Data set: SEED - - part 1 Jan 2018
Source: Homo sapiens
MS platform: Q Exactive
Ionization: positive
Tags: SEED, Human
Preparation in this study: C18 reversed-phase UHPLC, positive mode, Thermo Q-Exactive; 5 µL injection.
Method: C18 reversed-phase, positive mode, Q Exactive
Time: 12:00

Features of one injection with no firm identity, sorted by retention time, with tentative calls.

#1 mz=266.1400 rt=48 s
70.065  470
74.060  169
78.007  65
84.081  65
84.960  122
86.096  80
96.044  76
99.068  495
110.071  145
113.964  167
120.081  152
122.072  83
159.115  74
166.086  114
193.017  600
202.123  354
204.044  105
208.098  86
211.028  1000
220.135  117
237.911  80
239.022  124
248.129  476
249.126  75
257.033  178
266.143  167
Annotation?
Ion formula probably C14H20NO4+. The call may need more than this one scan.

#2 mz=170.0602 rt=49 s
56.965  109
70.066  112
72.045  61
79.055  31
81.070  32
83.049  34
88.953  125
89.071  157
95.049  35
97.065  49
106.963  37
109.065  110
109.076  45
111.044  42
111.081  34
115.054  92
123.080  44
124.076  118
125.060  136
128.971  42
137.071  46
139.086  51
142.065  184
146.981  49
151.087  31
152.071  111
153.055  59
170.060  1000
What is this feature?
Ion formula probably C11H8NO+. A better scan would help confirm this.

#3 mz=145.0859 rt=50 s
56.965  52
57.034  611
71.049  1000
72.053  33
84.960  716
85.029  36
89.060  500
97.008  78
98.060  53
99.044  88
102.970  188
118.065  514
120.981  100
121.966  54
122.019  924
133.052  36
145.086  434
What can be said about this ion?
Fragments: 89.060 C4H9O2+, 71.049 C4H7O+, 57.034 C3H5O+. Composition C7H13O3+; not identified further.

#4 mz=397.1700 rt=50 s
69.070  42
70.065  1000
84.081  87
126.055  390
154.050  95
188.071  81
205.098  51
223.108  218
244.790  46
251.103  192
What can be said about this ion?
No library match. Formula: undetermined. By mass alone: 126.055 C6H8NO2+, 84.081 C5H10N+, 70.065 C4H8N+. Possible markers: 70.065 (proline immonium).

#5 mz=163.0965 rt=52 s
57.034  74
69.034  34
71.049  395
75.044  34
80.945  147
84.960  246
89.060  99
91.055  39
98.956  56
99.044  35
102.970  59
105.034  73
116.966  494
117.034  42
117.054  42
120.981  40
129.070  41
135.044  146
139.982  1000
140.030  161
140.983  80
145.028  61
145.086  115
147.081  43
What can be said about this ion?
Assigned ions: 145.086 C7H13O3+, 117.054 C5H9O3+, 89.060 C4H9O2+, 71.049 C4H7O+, 57.034 C3H5O+. Composition C7H15O4+; not identified further. Some main peaks are unassigned, so the spectrum may be mixed.

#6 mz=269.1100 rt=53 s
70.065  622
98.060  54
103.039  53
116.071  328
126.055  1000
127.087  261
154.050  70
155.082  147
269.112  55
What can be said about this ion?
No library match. Formula: undetermined. By mass alone: 155.082 C7H11N2O2+, 127.087 C6H11N2O+, 126.055 C6H8NO2+, 116.071 C5H10NO2+, 103.039 C4H7O3+, 98.060 C5H8NO+, 70.065 C4H8N+. Possible markers: 70.065 (proline immonium).

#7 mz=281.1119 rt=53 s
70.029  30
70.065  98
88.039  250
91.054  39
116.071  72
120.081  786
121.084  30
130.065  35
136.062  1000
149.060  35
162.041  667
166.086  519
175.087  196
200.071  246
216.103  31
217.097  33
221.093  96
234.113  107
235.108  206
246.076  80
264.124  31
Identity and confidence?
Ion formula probably C13H17N2O5+. A better scan would help confirm this.

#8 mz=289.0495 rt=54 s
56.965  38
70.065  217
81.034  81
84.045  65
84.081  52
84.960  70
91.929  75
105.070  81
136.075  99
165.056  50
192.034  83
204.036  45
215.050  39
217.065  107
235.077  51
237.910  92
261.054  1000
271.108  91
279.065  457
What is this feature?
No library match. Formula: undetermined. Precursor loses CO to 261.054. By mass alone: 105.070 C8H9+, 84.081 C5H10N+, 84.045 C4H6NO+, 81.034 C5H5O+, 70.065 C4H8N+. Possible markers: 70.065 (proline immonium).

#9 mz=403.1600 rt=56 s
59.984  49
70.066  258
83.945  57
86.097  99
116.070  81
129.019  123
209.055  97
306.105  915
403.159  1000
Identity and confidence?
Peaks explained: 306.105 C12H17N3NaO5+, 209.055 C9H9N2O4+, 129.019 C5H5O4+, 116.070 C5H10NO2+, 86.097 C5H12N+, 70.066 C4H8N+. C17H24N4NaO6+; most likely C17H24N4O6 as [M+Na]+. No structure assigned.
Chance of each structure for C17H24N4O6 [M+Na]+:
- O=C1CCC(C(=O)NCC(=O)N2CCCC2C(=O)N2CCCC2C(=O)O)N1 (in silico), p=0.16
- something else, p=0.84

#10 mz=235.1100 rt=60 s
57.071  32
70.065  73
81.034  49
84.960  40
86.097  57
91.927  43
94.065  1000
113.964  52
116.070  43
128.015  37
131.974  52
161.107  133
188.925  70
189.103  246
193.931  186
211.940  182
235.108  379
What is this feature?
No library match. Tentative formulas, best first: C9H19N2O3S+, score 0.17. By mass alone: 86.097 C5H12N+, 70.065 C4H8N+.

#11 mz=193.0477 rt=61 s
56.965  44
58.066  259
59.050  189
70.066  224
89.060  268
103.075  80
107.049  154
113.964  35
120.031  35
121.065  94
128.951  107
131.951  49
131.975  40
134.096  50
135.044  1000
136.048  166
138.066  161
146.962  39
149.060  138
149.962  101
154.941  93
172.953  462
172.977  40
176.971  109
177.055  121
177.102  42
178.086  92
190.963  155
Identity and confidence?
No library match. Formula: undetermined. By mass alone: 138.066 C6H8N3O+, 121.065 C8H9O+, 107.049 C7H7O+, 89.060 C4H9O2+, 59.050 C3H7O+, 58.066 C3H8N+. Possible markers: 89.060 (polyethylene glycol unit).

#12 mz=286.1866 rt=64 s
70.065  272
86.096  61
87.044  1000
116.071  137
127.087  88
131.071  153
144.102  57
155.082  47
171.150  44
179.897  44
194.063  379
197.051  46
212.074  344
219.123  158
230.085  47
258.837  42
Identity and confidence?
Ion formula probably C11H28NO7+. A better scan would help confirm this.

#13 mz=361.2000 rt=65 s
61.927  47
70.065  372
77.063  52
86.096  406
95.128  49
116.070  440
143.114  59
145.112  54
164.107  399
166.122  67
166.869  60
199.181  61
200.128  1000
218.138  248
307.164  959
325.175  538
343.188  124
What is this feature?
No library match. Formula: undetermined. By mass alone: 164.107 C10H14NO+, 116.070 C5H10NO2+, 86.096 C5H12N+, 70.065 C4H8N+. Possible markers: 86.096 (leucine or isoleucine immonium), 70.065 (proline immonium).

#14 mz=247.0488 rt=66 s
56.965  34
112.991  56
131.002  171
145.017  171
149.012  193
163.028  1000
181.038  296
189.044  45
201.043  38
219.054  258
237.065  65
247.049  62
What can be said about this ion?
Reads as metal adduct ion.

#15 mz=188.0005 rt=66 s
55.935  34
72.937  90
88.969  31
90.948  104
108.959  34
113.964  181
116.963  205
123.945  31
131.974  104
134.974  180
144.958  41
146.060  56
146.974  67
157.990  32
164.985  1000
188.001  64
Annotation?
Reads as inorganic or metal-containing ion.

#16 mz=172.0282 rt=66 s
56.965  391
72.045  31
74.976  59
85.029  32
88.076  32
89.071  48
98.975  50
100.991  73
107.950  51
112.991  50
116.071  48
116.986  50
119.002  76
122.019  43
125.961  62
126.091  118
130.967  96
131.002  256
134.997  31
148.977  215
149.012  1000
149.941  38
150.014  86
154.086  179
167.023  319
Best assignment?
Probably not a sample metabolite as such: calcium adduct ion, CaC6H9N2Na+.

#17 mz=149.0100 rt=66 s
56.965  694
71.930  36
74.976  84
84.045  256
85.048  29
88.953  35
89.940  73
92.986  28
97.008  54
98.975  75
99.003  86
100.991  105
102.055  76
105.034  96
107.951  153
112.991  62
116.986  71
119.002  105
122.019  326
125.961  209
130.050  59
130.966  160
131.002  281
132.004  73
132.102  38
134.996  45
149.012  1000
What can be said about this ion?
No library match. Formula: undetermined. By mass alone: 84.045 C4H6NO+. Possible markers: 84.045 (glutamate or glutamine fragment).

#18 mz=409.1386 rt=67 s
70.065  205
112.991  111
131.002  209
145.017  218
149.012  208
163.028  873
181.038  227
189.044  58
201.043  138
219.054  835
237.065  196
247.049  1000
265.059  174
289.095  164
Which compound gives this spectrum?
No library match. Tentative formulas, best first: C14H25N4O8S+, score 0.24. By mass alone: 70.065 C4H8N+. Possible markers: 70.065 (proline immonium).

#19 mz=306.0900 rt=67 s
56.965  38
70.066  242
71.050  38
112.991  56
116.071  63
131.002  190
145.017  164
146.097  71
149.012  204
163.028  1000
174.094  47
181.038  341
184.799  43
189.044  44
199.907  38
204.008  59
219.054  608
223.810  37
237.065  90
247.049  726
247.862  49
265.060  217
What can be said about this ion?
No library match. Formula: undetermined. By mass alone: 146.097 C10H12N+, 116.071 C5H10NO2+, 70.066 C4H8N+. Possible markers: 70.066 (proline immonium).
